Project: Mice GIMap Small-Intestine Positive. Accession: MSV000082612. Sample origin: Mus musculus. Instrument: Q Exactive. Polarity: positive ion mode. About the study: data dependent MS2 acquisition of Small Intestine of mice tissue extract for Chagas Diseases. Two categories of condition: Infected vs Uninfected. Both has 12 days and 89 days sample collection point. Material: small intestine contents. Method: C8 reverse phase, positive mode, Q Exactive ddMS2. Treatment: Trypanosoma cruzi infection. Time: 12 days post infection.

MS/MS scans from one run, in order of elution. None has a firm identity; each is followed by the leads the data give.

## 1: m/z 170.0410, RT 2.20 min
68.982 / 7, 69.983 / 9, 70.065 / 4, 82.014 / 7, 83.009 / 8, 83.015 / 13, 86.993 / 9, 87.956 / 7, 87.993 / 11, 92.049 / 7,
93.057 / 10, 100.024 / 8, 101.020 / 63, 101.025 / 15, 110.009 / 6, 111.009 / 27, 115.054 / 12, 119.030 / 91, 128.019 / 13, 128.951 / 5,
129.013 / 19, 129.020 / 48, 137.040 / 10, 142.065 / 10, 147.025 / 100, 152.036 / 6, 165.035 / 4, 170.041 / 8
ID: Formula: undetermined. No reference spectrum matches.

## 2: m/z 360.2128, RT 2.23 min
55.055 / 8 C4H7+, 56.050 / 4, 69.070 / 3, 70.065 / 35 C4H8N+, 72.081 / 100 C4H10N+, 84.044 / 22 C4H6NO+, 84.081 / 12 C5H10N+, 86.096 / 72 C5H12N+, 102.055 / 16 C4H8NO2+, 116.071 / 8 C5H10NO2+,
118.086 / 3, 129.102 / 5 C6H13N2O+, 132.102 / 7 C6H14NO2+, 147.113 / 3, 183.113 / 5 C9H15N2O2+, 197.128 / 9 C10H17N2O2+, 199.181 / 6 C11H23N2O+, 201.123 / 27 C9H17N2O3+, 215.139 / 7 C10H19N2O3+, 217.135 / 4,
227.175 / 4, 229.118 / 41 C10H17N2O4+, 243.134 / 19 C11H19N2O4+, 261.143 / 3
ID: C16H30N3O6+; most likely C16H29N3O6 as [M+H]+. No structure assigned. Confidence 0.98.
Ranked candidates for C16H29N3O6 [M+H]+: Val-Glu-Ile, CCC(C)C(NC(=O)C(CCC(=O)O)NC(=O)C(N)C(C)C)C(=O)O 0.07; Glu-Val-Ile, CCC(C)C(NC(=O)C(NC(=O)C(N)CCC(=O)O)C(C)C)C(=O)O 0.03; none of these 0.90

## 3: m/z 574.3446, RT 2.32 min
56.050 / 4, 69.070 / 6 C5H9+, 70.065 / 16 C4H8N+, 72.081 / 14 C4H10N+, 74.060 / 9 C3H8NO+, 84.044 / 10 C4H6NO+, 86.096 / 100 C5H12N+, 101.071 / 4, 102.055 / 7 C4H8NO2+, 118.086 / 3,
140.071 / 10 C7H10NO2+, 168.065 / 3, 183.113 / 7 C9H15N2O2+, 185.092 / 4, 199.181 / 16 C11H23N2O+, 203.103 / 16 C8H15N2O4+, 215.139 / 3, 227.175 / 10 C12H23N2O2+, 229.118 / 8 C10H17N2O4+, 231.097 / 25 C9H15N2O5+,
328.222 / 6 C16H30N3O4+, 348.176 / 16 C14H26N3O7+, 439.255 / 4
ID: C26H48N5O9+; most likely C26H47N5O9 as [M+H]+. No structure assigned. Class: Carboxylic acids and derivatives. Confidence 0.89.

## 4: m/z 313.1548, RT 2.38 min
67.054 / 4, 70.065 / 13 C4H8N+, 72.081 / 4 C4H10N+, 81.070 / 6 C6H9+, 84.081 / 3, 86.096 / 9 C5H12N+, 91.054 / 4 C7H7+, 93.070 / 5 C7H9+, 95.086 / 4 C7H11+, 103.054 / 4 C8H7+,
105.070 / 4, 110.071 / 4, 120.081 / 100 C8H10N+, 166.086 / 6 C9H12NO2+, 239.119 / 4, 313.153 / 28 C18H21N2O3+ precursor
ID: [M+H]+ of C18H20N2O3; probably Phe-Phe, NC(Cc1ccccc1)C(=O)NC(Cc1ccccc1)C(=O)O or a near isomer. Class: Carboxylic acids and derivatives. Confidence 0.80.
Ranked candidates for C18H20N2O3 [M+H]+: Phe-Phe, NC(Cc1ccccc1)C(=O)NC(Cc1ccccc1)C(=O)O 0.80; none of these 0.20

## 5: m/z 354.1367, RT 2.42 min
59.049 / 3, 70.065 / 13 C4H8N+, 86.096 / 3, 105.034 / 9 C7H5O+, 105.070 / 3, 110.071 / 7, 126.022 / 8 C2H8NO3S+, 211.112 / 28 C15H15O+, 211.145 / 4, 227.107 / 3,
229.122 / 100 C15H17O2+, 229.159 / 5 C16H21O+
ID: Best ion formula, uncertain: C17H24NO5S+. A better scan would help confirm this. Confidence 0.77.

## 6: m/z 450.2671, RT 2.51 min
67.054 / 22 C5H7+, 70.065 / 31 C4H8N+, 79.054 / 16 C6H7+, 81.070 / 29 C6H9+, 86.096 / 19 C5H12N+, 91.054 / 18 C7H7+, 93.070 / 26 C7H9+, 95.086 / 20 C7H11+, 105.070 / 28 C8H9+, 107.086 / 28 C8H11+,
109.101 / 18 C8H13+, 116.070 / 14 C5H10NO2+, 119.085 / 27 C9H11+, 120.081 / 13 C8H10N+, 121.101 / 23 C9H13+, 126.022 / 60 C2H8NO3S+, 133.101 / 20 C10H13+, 135.117 / 34 C10H15+, 145.101 / 14 C11H13+, 147.117 / 43 C11H15+,
149.132 / 16 C11H17+, 159.117 / 15 C12H15+, 161.132 / 44 C12H17+, 177.127 / 14 C12H17O+, 201.164 / 20 C15H21+, 293.211 / 30 C18H29O3+, 325.252 / 30 C23H33O+, 450.267 / 100 C25H40NO4S+ precursor
ID: Tentatively CC(CC(=O)NCCS(=O)(=O)O)C1CCC2C3C(O)CC4CC(O)CCC4(C)C3CCC12C or a related isomer (C25H43NO6S, [M+H-2H2O]+). Confidence 0.65.

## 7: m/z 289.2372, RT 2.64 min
55.055 / 36 C4H7+, 67.054 / 44 C5H7+, 69.070 / 43 C5H9+, 79.054 / 27 C6H7+, 81.070 / 75 C6H9+, 83.085 / 28 C6H11+, 91.054 / 30 C7H7+, 93.070 / 57 C7H9+, 95.086 / 76 C7H11+, 97.101 / 26 C7H13+,
105.070 / 40 C8H9+, 107.085 / 46 C8H11+, 109.101 / 46 C8H13+, 119.086 / 42 C9H11+, 121.101 / 36 C9H13+, 131.085 / 18 C10H11+, 133.101 / 38 C10H13+, 135.117 / 29 C10H15+, 145.101 / 24 C11H13+, 147.117 / 33 C11H15+,
149.132 / 19 C11H17+, 151.075 / 95, 161.132 / 20, 177.091 / 27, 191.107 / 100, 217.195 / 23 C16H25+ loss of H8O4, 235.206 / 19 C16H27O+ loss of 3 H2O, 271.170 / 31
ID: C16H33O4+; most likely C16H32O4 as [M+H]+. No structure assigned. Confidence 0.96.
Ranked candidates for C16H32O4 [M+H]+: 10,16-dihydroxyhexadecanoic acid, O=C(O)CCCCCCCCC(O)CCCCCCO 0.07; 6,16-dihydroxyhexadecanoic acid, O=C(O)CCCCC(O)CCCCCCCCCCO 0.04; none of these 0.89

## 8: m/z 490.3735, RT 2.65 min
57.034 / 6 C3H5O+, 60.081 / 11 C3H10N+, 69.070 / 6 C5H9+, 70.065 / 5 C4H8N+, 81.070 / 5 C6H9+, 85.028 / 100 C4H5O2+, 86.096 / 32 C5H12N+, 95.085 / 4, 116.071 / 9 C5H10NO2+, 144.102 / 3,
234.149 / 6 C14H20NO2+, 262.143 / 4, 490.374 / 63 C26H52NO7+ precursor
ID: Best ion formula, uncertain: C26H52NO7+. A better scan would help confirm this. Confidence 0.72.

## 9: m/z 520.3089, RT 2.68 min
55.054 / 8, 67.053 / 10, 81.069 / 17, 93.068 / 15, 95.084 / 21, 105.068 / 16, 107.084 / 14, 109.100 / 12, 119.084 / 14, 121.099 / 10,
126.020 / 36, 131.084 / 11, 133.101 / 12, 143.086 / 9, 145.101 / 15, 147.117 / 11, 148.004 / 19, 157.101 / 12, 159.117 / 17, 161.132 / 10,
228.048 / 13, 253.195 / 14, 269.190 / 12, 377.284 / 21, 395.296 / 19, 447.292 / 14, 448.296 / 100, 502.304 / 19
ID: Low-mass fragments fit 161.132 C12H17+, 159.117 C12H15+, 157.101 C12H13+, 147.117 C11H15+, 145.101 C11H13+, 143.086 C11H11+, 133.101 C10H13+. Formula: undetermined. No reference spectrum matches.

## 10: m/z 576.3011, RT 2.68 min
55.055 / 4 C4H7+, 60.045 / 30 C2H6NO+, 68.050 / 5 C4H6N+, 69.034 / 7 C4H5O+, 70.065 / 6 C4H8N+, 80.050 / 7 C5H6N+, 81.034 / 6 C5H5O+, 81.070 / 6 C6H9+, 84.044 / 60 C4H6NO+, 86.096 / 5 C5H12N+,
95.085 / 4 C7H11+, 96.044 / 37 C5H6NO+, 97.028 / 15 C5H5O2+, 98.060 / 33 C5H8NO+, 105.070 / 4 C8H9+, 108.044 / 8 C6H6NO+, 109.028 / 9 C6H5O2+, 126.022 / 23, 126.055 / 97 C6H8NO2+, 127.039 / 8 C6H7O3+,
138.055 / 86 C7H8NO2+, 144.066 / 86 C6H10NO3+, 168.065 / 16 C8H10NO3+, 186.076 / 78 C8H12NO4+, 204.087 / 100 C8H14NO5+, 337.254 / 5, 462.267 / 12, 480.278 / 10
ID: Best ion formula, uncertain: C27H46NO12+. Confidence 0.75.

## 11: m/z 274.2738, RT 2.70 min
55.055 / 2 C4H7+, 57.070 / 5 C4H9+, 67.054 / 2 C5H7+, 70.065 / 8 C4H8N+, 71.086 / 2 C5H11+, 81.070 / 2 C6H9+, 88.076 / 12 C4H10NO+, 93.070 / 1 C7H9+, 102.091 / 4 C5H12NO+, 105.070 / 2,
106.086 / 8 C4H12NO2+, 107.085 / 1 C8H11+, 121.028 / 4, 131.086 / 2, 132.089 / 2, 145.101 / 4, 146.104 / 5, 158.104 / 1, 160.120 / 2, 167.034 / 2,
173.128 / 2, 174.136 / 2, 197.044 / 2, 214.167 / 2, 238.167 / 5, 256.177 / 2, 256.263 / 5 C16H34NO+ loss of H2O, 274.274 / 100 C16H36NO2+ precursor
ID: Tentatively Lauryldiethanolamine, CCCCCCCCCCCCN(CCO)CCO or a related isomer (C16H35NO2, [M+H]+). Confidence 0.58.
Ranked candidates: Lauryldiethanolamine, CCCCCCCCCCCCN(CCO)CCO as [M+H]+ 0.58; Palmitic acid, CCCCCCCCCCCCCCCC(=O)O as [M+NH4]+ 0.29; Methyl pentadecanoate, CCCCCCCCCCCCCCC(=O)OC as [M+NH4]+ 0.04; none of these 0.09

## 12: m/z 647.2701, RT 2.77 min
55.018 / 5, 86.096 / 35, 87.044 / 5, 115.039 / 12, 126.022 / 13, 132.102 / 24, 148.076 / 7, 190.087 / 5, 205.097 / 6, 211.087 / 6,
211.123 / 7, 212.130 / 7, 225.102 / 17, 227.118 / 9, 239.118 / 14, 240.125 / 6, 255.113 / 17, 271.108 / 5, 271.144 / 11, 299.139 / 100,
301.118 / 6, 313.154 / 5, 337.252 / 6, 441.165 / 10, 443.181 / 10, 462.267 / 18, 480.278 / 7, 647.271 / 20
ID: Low-mass fragments fit 132.102 C6H14NO2+, 115.039 C5H7O3+, 86.096 C5H12N+, 55.018 C3H3O+. Often a marker: 86.096 (leucine or isoleucine immonium); isomers are possible. Formula: undetermined. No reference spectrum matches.

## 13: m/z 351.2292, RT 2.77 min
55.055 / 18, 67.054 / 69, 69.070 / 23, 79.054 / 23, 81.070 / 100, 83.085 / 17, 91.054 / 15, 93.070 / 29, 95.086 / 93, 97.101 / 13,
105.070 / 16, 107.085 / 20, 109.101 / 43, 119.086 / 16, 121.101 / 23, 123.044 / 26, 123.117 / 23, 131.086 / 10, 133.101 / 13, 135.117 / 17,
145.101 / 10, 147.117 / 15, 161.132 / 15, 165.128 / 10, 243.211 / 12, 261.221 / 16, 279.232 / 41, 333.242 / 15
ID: Low-mass fragments fit 165.128 C11H17O+, 161.132 C12H17+, 147.117 C11H15+, 145.101 C11H13+, 135.117 C10H15+, 133.101 C10H13+, 131.086 C10H11+, 123.117 C9H15+, 123.044 C7H7O2+, 121.101 C9H13+, 119.086 C9H11+, 109.101 C8H13+, 107.085 C8H11+, 105.070 C8H9+, 97.101 C7H13+, 95.086 C7H11+, 93.070 C7H9+, 91.054 C7H7+, 83.085 C6H11+, 81.070 C6H9+, 79.054 C6H7+, 69.070 C5H9+, 67.054 C5H7+, 55.055 C4H7+. Ranked ion formulas (unconfirmed): C17H36O5P+ (87% of fragment height). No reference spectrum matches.

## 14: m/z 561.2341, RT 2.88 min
81.070 / 34 C6H9+, 95.086 / 24 C7H11+, 107.086 / 24 C8H11+, 109.101 / 23 C8H13+, 126.022 / 58, 144.081 / 28 C10H10N+, 148.076 / 24 C9H10NO+, 162.055 / 27 C9H8NO2+, 162.091 / 23 C10H12NO+, 172.076 / 38 C11H10NO+,
187.087 / 30 C11H11N2O+, 189.102 / 24 C11H13N2O+, 215.081 / 25 C12H11N2O2+, 229.097 / 38 C13H13N2O2+, 241.097 / 23 C14H13N2O2+, 253.097 / 23 C15H13N2O2+, 267.112 / 25 C16H15N2O2+, 295.108 / 45 C17H15N2O3+, 313.118 / 25 C17H17N2O4+, 337.252 / 37,
355.129 / 38 C19H19N2O5+, 367.336 / 23, 429.191 / 23, 462.267 / 100, 480.279 / 38, 511.198 / 25 C29H27N4O5+ loss of CH6O2, 543.224 / 83 C30H31N4O6+ loss of H2O, 544.208 / 100 C30H30N3O7+ loss of NH3
ID: Best ion formula, uncertain: C30H33N4O7+. Confidence 0.67.

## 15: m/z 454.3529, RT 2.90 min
55.055 / 25 C4H7+, 59.049 / 71 C3H7O+, 67.054 / 48 C5H7+, 69.070 / 32 C5H9+, 79.054 / 30 C6H7+, 81.070 / 94 C6H9+, 85.028 / 35 C4H5O2+, 86.096 / 35 C5H12N+, 91.054 / 44 C7H7+, 93.070 / 53 C7H9+,
95.086 / 53 C7H11+, 104.107 / 26 C5H14NO+, 105.070 / 51 C8H9+, 107.086 / 52 C8H11+, 109.101 / 46 C8H13+, 119.085 / 33 C9H11+, 121.101 / 48 C9H13+, 126.022 / 59, 131.085 / 36 C10H11+, 133.101 / 29 C10H13+,
135.116 / 28 C10H15+, 145.101 / 27 C11H13+, 159.117 / 27 C12H15+, 165.091 / 39 C10H13O2+, 214.108 / 64 C10H16NO4+, 313.274 / 35 C19H37O3+, 408.253 / 25, 454.354 / 100 C26H48NO5+ precursor
ID: Best ion formula, uncertain: C26H48NO5+. A better scan would help confirm this. Confidence 0.77.

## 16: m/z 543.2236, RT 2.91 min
91.054 / 6 C7H7+, 117.070 / 6 C9H9+, 120.081 / 6 C8H10N+, 134.096 / 7 C9H12N+, 144.081 / 14 C10H10N+, 148.076 / 13 C9H10NO+, 162.091 / 18 C10H12NO+, 172.076 / 22 C11H10NO+, 187.087 / 16 C11H11N2O+, 189.102 / 11 C11H13N2O+,
190.086 / 7 C11H12NO2+, 201.102 / 10 C12H13N2O+, 211.087 / 6 C13H11N2O+, 215.081 / 10 C12H11N2O2+, 225.102 / 9 C14H13N2O+, 229.097 / 12 C13H13N2O2+, 237.103 / 7 C15H13N2O+, 241.097 / 6 C14H13N2O2+, 253.098 / 9 C15H13N2O2+, 255.113 / 13 C15H15N2O2+,
267.113 / 13 C16H15N2O2+, 295.108 / 9 C17H15N2O3+, 315.135 / 6 C17H19N2O4+, 483.203 / 9 C28H27N4O4+ loss of C2H4O2, 511.198 / 15 C29H27N4O5+ loss of CH4O, 525.213 / 9 C30H29N4O5+ loss of H2O, 526.197 / 8 C30H28N3O6+ loss of NH3, 543.224 / 100 C30H31N4O6+ precursor
ID: C30H31N4O6+; most likely C30H30N4O6 as [M+H]+. No structure assigned. Class: Tetrapyrroles and derivatives. Confidence 0.70.

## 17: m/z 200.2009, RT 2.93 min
53.003 / 1, 55.055 / 2 C4H7+, 57.070 / 11 C4H9+, 67.054 / 1 C5H7+, 69.070 / 2 C5H9+, 70.065 / 1 C4H8N+, 71.049 / 1 C4H7O+, 71.086 / 4 C5H11+, 72.081 / 1, 74.060 / 5 C3H8NO+,
81.070 / 1, 83.086 / 1 C6H11+, 84.044 / 1, 86.060 / 1 C4H8NO+, 86.096 / 2 C5H12N+, 88.076 / 19 C4H10NO+, 95.086 / 1 C7H11+, 98.060 / 1, 100.076 / 1 C5H10NO+, 102.091 / 11 C5H12NO+ loss of C7H14,
116.107 / 3 C6H14NO+ loss of C6H12, 130.123 / 1 C7H16NO+ loss of C5H10, 154.086 / 1, 154.123 / 1, 154.159 / 4 C10H20N+ loss of C2H6O, 155.081 / 1, 183.076 / 1, 200.201 / 100 C12H26NO+ precursor
ID: [M+H]+ of C12H25NO; probably Dodecanamide, CCCCCCCCCCCC(N)=O or a near isomer. Class: Fatty Acyls. Confidence 0.75.
Ranked candidates for C12H25NO [M+H]+: Dodecanamide, CCCCCCCCCCCC(N)=O 0.75; none of these 0.25

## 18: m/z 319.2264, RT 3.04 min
55.055 / 14 C4H7+, 67.054 / 25 C5H7+, 69.070 / 18 C5H9+, 71.086 / 24 C5H11+, 79.054 / 23 C6H7+, 81.033 / 16 C5H5O+, 81.070 / 31 C6H9+, 91.054 / 29 C7H7+, 93.070 / 25 C7H9+, 95.049 / 10 C6H7O+,
95.086 / 16 C7H11+, 99.080 / 11 C6H11O+, 105.070 / 22 C8H9+, 107.085 / 12 C8H11+, 117.070 / 16 C9H9+, 119.086 / 21 C9H11+, 121.101 / 9 C9H13+, 131.085 / 15 C10H11+, 143.086 / 13 C11H11+, 145.101 / 13 C11H13+,
151.112 / 20 C10H15O+, 169.101 / 11 C13H13+, 181.101 / 10, 185.133 / 9 C14H17+, 194.107 / 12, 209.132 / 100, 223.148 / 11 C17H19+ loss of C3H12O3, 301.216 / 16 C20H29O2+ loss of H2O
ID: Composition C20H31O3+; not identified further. Confidence 1.00.
Ranked candidates for C20H32O4 [M+H-H2O]+: PGB1, CCCCCC(O)C=CC1=C(CCCCCCC(=O)O)C(=O)CC1 0.06; Prostaglandin F2-alpha 1,15-lactone, CCCCCC1C=CC2C(O)CC(O)C2CC=CCCCC(=O)O1 0.05; none of these 0.89

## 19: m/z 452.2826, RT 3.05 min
55.055 / 6 C4H7+, 59.049 / 19 C3H7O+, 67.054 / 12 C5H7+, 69.070 / 12 C5H9+, 74.006 / 33 C2H4NS+, 79.054 / 7 C6H7+, 81.070 / 37 C6H9+, 85.028 / 7 C4H5O2+, 91.054 / 4 C7H7+, 92.016 / 14 C2H6NOS+,
93.070 / 14 C7H9+, 95.086 / 26 C7H11+, 105.070 / 6 C8H9+, 107.086 / 14 C8H11+, 109.101 / 18 C8H13+, 116.016 / 7 C4H6NOS+, 119.086 / 5 C9H11+, 120.011 / 27 C3H6NO2S+, 120.995 / 18 C3H5O3S+, 121.101 / 12 C9H13+,
123.117 / 8 C9H15+, 126.022 / 4 C2H8NO3S+, 135.117 / 7 C10H15+, 138.022 / 16 C3H8NO3S+, 149.133 / 9 C11H17+, 162.022 / 100 C5H8NO3S+, 163.148 / 4 C12H19+, 180.033 / 11 C5H10NO4S+
ID: [M+H]+ of C25H41NO4S; best candidate, uncertain: CC(=O)NC(CS(=O)CC=C(C)CCC=C(C)CCC=C(C)CCC=C(C)C)C(=O)O. Confidence 0.52.
Ranked candidates for C25H41NO4S [M+H]+: CC(=O)NC(CS(=O)CC=C(C)CCC=C(C)CCC=C(C)CCC=C(C)C)C(=O)O 0.52; none of these 0.48
